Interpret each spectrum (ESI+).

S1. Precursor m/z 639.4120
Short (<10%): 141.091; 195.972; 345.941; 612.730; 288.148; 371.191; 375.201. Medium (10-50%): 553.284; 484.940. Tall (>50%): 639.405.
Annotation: Best ion formula, uncertain: C33H60NaO10+. Another ion of the same compound would help confirm this. Retention 6.2 min.

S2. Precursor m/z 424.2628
Medium (10-50%): 424.262 [C24H39ClNO3+ (precursor)]; 393.239; 168.059 [C9H11ClN+]; 171.039; 170.045; 186.067 [C9H13ClNO+]; 364.701. Tall (>50%): 392.234 [C23H35ClNO2+ (loss of CH4O)]; 169.041 [C9H10ClO+]; 394.231.
Annotation: Best ion formula, uncertain: C24H39ClNO3+. Estimated probability 0.58. Retention 6.4 min.
Structure candidates for C24H38ClNO3 [M+H]+, most likely first: 0.38 Malyngamide K, CCCCCCCC(CC=CCCC(=O)NCC(=CCl)C1=CCCCC1=O)OC | 0.62 something else

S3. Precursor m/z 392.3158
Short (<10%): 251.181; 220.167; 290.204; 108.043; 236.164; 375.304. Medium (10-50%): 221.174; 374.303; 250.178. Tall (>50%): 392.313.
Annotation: Best ion formula, uncertain: C24H42NO3+. This scan alone may not settle the call. Retention 7.4 min.

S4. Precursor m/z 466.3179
Short (<10%): 449.309; 319.240 [C24H31+]. Medium (10-50%): 413.287; 337.251 [C24H33O+]; 431.296; 448.302 [C26H42NO5+ (loss of H2O)]; 466.313 [C26H44NO6+ (precursor)]; 338.257 [C16H36NO6+]. Tall (>50%): 412.284 [C26H38NO3+ (loss of 3 H2O)]; 430.295 [C26H40NO4+ (loss of 2 H2O)].
Annotation: Likely glycocholic acid, CC(CCC(=O)NCC(=O)O)C1CCC2C3C(O)CC4CC(O)CCC4(C)C3CC(O)C12C (C26H43NO6, [M+H]+). Likely class: Steroids and steroid derivatives. Estimated probability 0.79. Retention 3.0 min.
Structure candidates for C26H43NO6 [M+H]+, most likely first: 0.79 glycocholic acid, CC(CCC(=O)NCC(=O)O)C1CCC2C3C(O)CC4CC(O)CCC4(C)C3CC(O)C12C | 0.09 CC(CCC(=O)NCC(=O)O)C1CCC2C3(O)CCC4CC(O)CCC4(C)C3CC(O)C12C | 0.12 something else

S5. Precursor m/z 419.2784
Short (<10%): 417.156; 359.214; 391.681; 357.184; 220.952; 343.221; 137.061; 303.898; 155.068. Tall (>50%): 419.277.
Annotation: The ion is C23H40NaO5+. Another ion of the same compound would help confirm this. Retention 6.4 min.

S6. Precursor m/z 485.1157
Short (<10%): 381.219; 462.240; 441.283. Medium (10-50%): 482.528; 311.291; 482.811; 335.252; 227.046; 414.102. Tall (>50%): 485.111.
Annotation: Best ion formula, uncertain: C23H21F3N2NaO3S+. Another ion of the same compound would help confirm this. Retention 7.6 min.

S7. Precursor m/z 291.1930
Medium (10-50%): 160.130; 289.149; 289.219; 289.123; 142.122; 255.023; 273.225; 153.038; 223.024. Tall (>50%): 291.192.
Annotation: Best ion formula, uncertain: C18H27O3+. This scan alone may not settle the call. Some main peaks are unassigned, so the spectrum may be mixed. Retention 4.9 min.

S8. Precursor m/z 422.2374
Medium (10-50%): 422.235 [C23H36NO4S+ (precursor)]; 354.187 [C22H28NOS+ (loss of CH8O3)]; 405.227; 386.211 [C23H32NO2S+ (loss of 2 H2O)]; 208.079 [C11H14NOS+]; 268.099 [C13H18NO3S+]; 373.201; 152.052 [C8H10NS+]. Tall (>50%): 404.225 [C23H34NO3S+ (loss of H2O)]; 372.197 [C22H30NO2S+ (loss of CH6O2)].
Annotation: Best ion formula, uncertain: C23H36NO4S+. Estimated probability 0.59. Retention 3.4 min.

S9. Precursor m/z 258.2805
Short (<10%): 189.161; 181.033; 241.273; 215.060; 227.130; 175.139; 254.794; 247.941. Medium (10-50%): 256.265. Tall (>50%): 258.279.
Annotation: Best ion formula, uncertain: C16H36NO+. This scan alone may not settle the call. Retention 5.6 min.

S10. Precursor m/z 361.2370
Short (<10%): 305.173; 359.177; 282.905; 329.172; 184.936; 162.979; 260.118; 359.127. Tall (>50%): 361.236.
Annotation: Best ion formula, uncertain: C22H33O4+. This scan alone may not settle the call. Retention 5.5 min.

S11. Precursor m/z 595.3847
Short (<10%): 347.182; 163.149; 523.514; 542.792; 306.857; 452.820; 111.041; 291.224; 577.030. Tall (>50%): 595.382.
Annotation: Best ion formula, uncertain: C31H56NaO9+. Another ion of the same compound would help confirm this. Retention 6.3 min.

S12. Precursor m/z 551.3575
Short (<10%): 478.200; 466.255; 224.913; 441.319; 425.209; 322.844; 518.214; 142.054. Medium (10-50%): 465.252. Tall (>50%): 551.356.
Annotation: Best ion formula, uncertain: C29H52NaO8+. Another ion of the same compound would help confirm this. Retention 6.3 min.

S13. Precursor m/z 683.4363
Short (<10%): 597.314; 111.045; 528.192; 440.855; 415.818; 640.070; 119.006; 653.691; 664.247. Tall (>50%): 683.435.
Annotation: Best ion formula, uncertain: C35H64NaO11+. Another ion of the same compound would help confirm this. Retention 6.2 min.

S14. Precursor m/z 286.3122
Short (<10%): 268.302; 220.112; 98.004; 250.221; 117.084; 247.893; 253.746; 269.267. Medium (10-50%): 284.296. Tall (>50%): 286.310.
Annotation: Best ion formula, uncertain: C18H40NO+. This scan alone may not settle the call. Retention 6.2 min.

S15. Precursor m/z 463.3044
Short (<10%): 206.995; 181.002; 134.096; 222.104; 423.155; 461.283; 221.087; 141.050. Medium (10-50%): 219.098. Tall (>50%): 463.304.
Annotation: The ion is C25H44NaO6+. Another ion of the same compound would help confirm this. Retention 6.4 min.

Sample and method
Organism: Cyanobacteria
MS platform: maXis
Preparation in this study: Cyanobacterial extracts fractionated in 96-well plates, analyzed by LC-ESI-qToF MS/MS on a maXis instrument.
Run details: method: LC-ESI-qToF MS/MS, maXis
Project: Cyanobacteria
